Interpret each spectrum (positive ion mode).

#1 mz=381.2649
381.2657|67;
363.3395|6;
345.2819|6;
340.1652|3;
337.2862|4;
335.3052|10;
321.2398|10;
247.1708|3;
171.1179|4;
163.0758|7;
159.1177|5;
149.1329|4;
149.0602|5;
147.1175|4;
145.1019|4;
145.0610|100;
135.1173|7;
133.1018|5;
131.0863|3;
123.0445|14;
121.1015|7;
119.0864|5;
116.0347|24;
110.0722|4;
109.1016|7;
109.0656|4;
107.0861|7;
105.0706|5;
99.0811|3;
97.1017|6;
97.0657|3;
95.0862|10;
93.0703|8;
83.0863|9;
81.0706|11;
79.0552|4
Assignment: By mass alone: 159.1177 C12H15+, 145.0610 C5H9N2O3+, 135.1173 C10H15+, 123.0445 C7H7O2+, 121.1015 C9H13+, 116.0347 C4H6NO3+, 109.1016 C8H13+, 107.0861 C8H11+, 97.1017 C7H13+, 95.0862 C7H11+, 93.0703 C7H9+, 83.0863 C6H11+, 81.0706 C6H9+. It comes off at 9.0 min.

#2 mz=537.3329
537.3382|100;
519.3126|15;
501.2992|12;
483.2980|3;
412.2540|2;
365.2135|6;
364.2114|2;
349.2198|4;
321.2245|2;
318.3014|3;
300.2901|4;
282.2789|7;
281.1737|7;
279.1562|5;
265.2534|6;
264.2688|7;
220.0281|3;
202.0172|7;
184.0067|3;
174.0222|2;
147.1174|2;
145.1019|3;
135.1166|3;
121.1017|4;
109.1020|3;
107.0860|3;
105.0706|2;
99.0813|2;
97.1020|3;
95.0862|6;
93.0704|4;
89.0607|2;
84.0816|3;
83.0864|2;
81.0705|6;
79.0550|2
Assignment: By mass alone: 147.1174 C11H15+, 145.1019 C11H13+, 135.1166 C10H15+, 121.1017 C9H13+, 109.1020 C8H13+, 107.0860 C8H11+, 105.0706 C8H9+, 99.0813 C6H11O+, 97.1020 C7H13+, 95.0862 C7H11+, 93.0704 C7H9+, 89.0607 C4H9O2+, 84.0816 C5H10N+, 83.0864 C6H11+, 81.0705 C6H9+, 79.0550 C6H7+. It comes off at 8.3 min.

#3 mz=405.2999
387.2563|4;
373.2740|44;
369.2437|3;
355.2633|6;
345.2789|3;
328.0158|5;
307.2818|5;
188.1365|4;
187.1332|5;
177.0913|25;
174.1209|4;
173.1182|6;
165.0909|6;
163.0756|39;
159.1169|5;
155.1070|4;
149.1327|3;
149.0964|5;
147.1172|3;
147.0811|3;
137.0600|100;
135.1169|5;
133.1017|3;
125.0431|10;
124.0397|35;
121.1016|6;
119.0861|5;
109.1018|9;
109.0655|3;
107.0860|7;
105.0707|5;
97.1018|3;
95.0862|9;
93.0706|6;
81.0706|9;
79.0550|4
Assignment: Ion formula probably C25H41O4+. Estimated probability 0.80. It comes off at 9.0 min.
Peak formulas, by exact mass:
  m/z 373.2740 C24H37O3+ (CH4O lost)
  m/z 355.2633 C24H35O2+ (CH6O2 lost)
  m/z 187.1332 C10H19O3+
  m/z 177.0913 C11H13O2+
  m/z 173.1182 C9H17O3+
  m/z 165.0909 C10H13O2+
  m/z 163.0756 C10H11O2+
  m/z 159.1169 C12H15+
  m/z 149.0964 C10H13O+
  m/z 137.0600 C8H9O2+
  m/z 135.1169 C10H15+
  m/z 121.1016 C9H13+
  m/z 119.0861 C9H11+
  m/z 109.1018 C8H13+
  m/z 107.0860 C8H11+
  m/z 105.0707 C8H9+
  m/z 95.0862 C7H11+
  m/z 93.0706 C7H9+
  m/z 81.0706 C6H9+

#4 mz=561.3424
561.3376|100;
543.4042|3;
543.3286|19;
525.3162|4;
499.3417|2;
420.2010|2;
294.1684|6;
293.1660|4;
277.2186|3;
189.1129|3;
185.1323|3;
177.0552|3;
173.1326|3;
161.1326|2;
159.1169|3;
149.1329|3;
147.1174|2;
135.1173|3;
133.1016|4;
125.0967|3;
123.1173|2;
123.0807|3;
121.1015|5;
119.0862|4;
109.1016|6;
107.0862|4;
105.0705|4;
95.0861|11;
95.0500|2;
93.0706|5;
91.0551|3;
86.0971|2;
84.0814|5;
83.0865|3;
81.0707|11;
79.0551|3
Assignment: Ranked ion formulas (unconfirmed): C34H43F2N4O+ 0.71. The first would be C34H42F2N4O as [M+H]+. If C34H43F2N4O+: peaks explained: 543.3286 C34H41F2N4+, 294.1684 C17H22F2NO+, 293.1660 C19H21N2O+, 185.1323 C14H17+, 173.1326 C13H17+, 161.1326 C12H17+, 159.1169 C12H15+, 149.1329 C11H17+, 133.1016 C10H13+, 125.0967 C8H13O+, 123.1173 C9H15+, 123.0807 C8H11O+, 121.1015 C9H13+, 109.1016 C8H13+, 95.0861 C7H11+, 95.0500 C6H7O+, 86.0971 C5H12N+, 84.0814 C5H10N+, 83.0865 C6H11+, 81.0707 C6H9+. It comes off at 9.0 min.

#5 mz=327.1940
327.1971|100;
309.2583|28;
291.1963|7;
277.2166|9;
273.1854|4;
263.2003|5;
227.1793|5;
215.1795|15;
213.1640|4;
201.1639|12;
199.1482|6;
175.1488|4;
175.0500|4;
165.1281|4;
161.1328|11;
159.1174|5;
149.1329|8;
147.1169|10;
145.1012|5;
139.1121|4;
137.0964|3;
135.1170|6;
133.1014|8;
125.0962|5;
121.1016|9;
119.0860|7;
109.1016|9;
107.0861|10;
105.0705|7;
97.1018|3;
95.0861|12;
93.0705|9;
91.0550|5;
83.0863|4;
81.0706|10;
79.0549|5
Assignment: Ion formula probably C21H27O3+. This scan alone may not settle the call. Estimated probability 0.54. It comes off at 8.0 min.
Peak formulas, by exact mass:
  m/z 327.1971 precursor
  m/z 273.1854 C18H25O2+ (C3H2O lost)
  m/z 227.1793 C17H23+
  m/z 215.1795 C16H23+
  m/z 213.1640 C16H21+
  m/z 201.1639 C15H21+
  m/z 199.1482 C15H19+
  m/z 175.1488 C13H19+
  m/z 165.1281 C11H17O+
  m/z 161.1328 C12H17+
  m/z 159.1174 C12H15+
  m/z 149.1329 C11H17+
  m/z 147.1169 C11H15+
  m/z 145.1012 C11H13+
  m/z 139.1121 C9H15O+
  m/z 137.0964 C9H13O+
  m/z 135.1170 C10H15+
  m/z 133.1014 C10H13+
  m/z 125.0962 C8H13O+
  m/z 121.1016 C9H13+
  m/z 119.0860 C9H11+
  m/z 109.1016 C8H13+
  m/z 107.0861 C8H11+
  m/z 105.0705 C8H9+
  m/z 97.1018 C7H13+
  m/z 95.0861 C7H11+
  m/z 93.0705 C7H9+
  m/z 91.0550 C7H7+
  m/z 83.0863 C6H11+
  m/z 81.0706 C6H9+
  m/z 79.0549 C6H7+

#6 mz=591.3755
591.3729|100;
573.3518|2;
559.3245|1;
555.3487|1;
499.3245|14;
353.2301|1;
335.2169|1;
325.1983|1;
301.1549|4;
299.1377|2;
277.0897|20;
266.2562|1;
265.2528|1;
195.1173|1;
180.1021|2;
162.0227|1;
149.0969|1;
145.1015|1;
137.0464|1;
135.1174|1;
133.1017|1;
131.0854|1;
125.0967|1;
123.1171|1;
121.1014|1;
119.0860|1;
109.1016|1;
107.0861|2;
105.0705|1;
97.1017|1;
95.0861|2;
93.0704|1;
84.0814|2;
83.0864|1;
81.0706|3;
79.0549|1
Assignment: By mass alone: 135.1174 C10H15+, 125.0967 C8H13O+, 121.1014 C9H13+, 109.1016 C8H13+, 107.0861 C8H11+, 105.0705 C8H9+, 97.1017 C7H13+, 95.0861 C7H11+, 93.0704 C7H9+, 84.0814 C5H10N+, 81.0706 C6H9+. Ranked ion formulas (unconfirmed): C31H51N4O7+ 0.13. It comes off at 9.2 min.

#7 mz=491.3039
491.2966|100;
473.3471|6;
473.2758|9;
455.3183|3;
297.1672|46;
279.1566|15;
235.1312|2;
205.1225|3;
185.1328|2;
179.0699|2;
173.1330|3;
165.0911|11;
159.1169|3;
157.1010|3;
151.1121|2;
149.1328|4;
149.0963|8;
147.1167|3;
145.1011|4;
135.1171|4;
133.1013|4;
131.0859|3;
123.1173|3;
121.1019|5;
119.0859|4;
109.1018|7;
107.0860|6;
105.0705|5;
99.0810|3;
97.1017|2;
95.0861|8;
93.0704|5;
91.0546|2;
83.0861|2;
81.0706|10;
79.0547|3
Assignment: By mass alone: 173.1330 C13H17+, 159.1169 C12H15+, 157.1010 C12H13+, 149.1328 C11H17+, 149.0963 C10H13O+, 147.1167 C11H15+, 145.1011 C11H13+, 135.1171 C10H15+, 133.1013 C10H13+, 131.0859 C10H11+, 123.1173 C9H15+, 121.1019 C9H13+, 119.0859 C9H11+, 109.1018 C8H13+, 107.0860 C8H11+, 105.0705 C8H9+, 99.0810 C6H11O+, 97.1017 C7H13+, 95.0861 C7H11+, 93.0704 C7H9+, 83.0861 C6H11+, 81.0706 C6H9+, 79.0547 C6H7+. It comes off at 8.7 min.

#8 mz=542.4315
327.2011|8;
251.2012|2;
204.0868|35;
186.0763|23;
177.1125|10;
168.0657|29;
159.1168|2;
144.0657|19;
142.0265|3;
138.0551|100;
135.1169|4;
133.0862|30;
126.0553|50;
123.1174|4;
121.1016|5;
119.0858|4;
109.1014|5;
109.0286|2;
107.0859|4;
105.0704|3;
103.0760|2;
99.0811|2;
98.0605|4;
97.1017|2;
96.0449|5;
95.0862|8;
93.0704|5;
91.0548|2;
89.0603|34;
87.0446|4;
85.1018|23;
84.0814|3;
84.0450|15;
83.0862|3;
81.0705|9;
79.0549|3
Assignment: By mass alone: 144.0657 C6H10NO3+, 138.0551 C7H8NO2+, 133.0862 C6H13O3+, 126.0553 C6H8NO2+, 121.1016 C9H13+, 96.0449 C5H6NO+, 95.0862 C7H11+, 89.0603 C4H9O2+, 85.1018 C6H13+, 84.0450 C4H6NO+, 81.0705 C6H9+. It comes off at 9.5 min.

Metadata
Source: Mus musculus
Mass spectrometer: Q Exactive
Preparation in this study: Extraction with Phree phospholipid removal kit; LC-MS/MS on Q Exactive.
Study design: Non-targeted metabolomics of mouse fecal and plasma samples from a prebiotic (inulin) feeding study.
Treatment: inulin prebiotic
Extract: Phree phospholipid removal kit
Material: feces
Data set: Plasma and Fecal Samples
